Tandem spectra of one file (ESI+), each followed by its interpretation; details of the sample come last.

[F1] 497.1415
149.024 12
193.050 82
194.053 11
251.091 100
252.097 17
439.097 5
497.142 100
Best ion formula, uncertain: C24H26NaO10+. Estimated probability 0.53. Elutes at 383 s.
Peak formulas, by exact mass: 149.024 = C8H5O3+; 193.050 = C10H9O4+; 439.097 = C21H20NaO9+ (C3H6O lost); 497.142 = C24H26NaO10+ (precursor)
Candidates for C24H26O10 [M+Na]+, with the chance of each: CC(O)COC(=O)c1ccc(C(=O)OCCOC(=O)c2ccc(C(=O)OCC(C)O)cc2)cc1 (0.10); O=C(OCCCO)c1ccc(C(=O)OCCOC(=O)c2ccc(C(=O)OCCCO)cc2)cc1 (in silico) (0.04); O=C(OCCCO)c1ccccc1C(=O)OCCOC(=O)c1ccccc1C(=O)OCCCO (in silico) (0.03); other (0.83)

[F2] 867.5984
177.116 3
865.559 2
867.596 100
Best ion formula, uncertain: C43H88NaO15+. This scan alone may not settle the call. Elutes at 579 s.

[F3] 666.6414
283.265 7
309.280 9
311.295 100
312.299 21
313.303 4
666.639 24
Best ion formula, uncertain: C42H84NO4+. Estimated probability 0.64. Elutes at 683 s.
Peak formulas, by exact mass: 283.265 = C18H35O2+; 309.280 = C20H37O2+; 311.295 = C20H39O2+; 666.639 = C42H84NO4+ (precursor)
Candidates for C42H84NO4 [M]+, with the chance of each: dimethylbis[2-(octadecanoyloxy)ethyl]azanium, CCCCCCCCCCCCCCCCCC(=O)OCC[N+](C)(C)CCOC(=O)CCCCCCCCCCCCCCCCC (0.30); other (0.70)

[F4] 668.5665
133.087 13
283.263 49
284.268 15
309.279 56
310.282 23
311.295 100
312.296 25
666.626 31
Ranked ion formulas (unconfirmed): C35H79N3O6P+, score 0.08. Elutes at 721 s.

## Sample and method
Source given for the study: Homo sapiens
MS platform: maXis
Preparation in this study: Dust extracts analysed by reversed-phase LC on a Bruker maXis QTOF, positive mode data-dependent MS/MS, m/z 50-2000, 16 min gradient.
Health: asthma
Material: child mattress dust
Data set: Mattress Dust
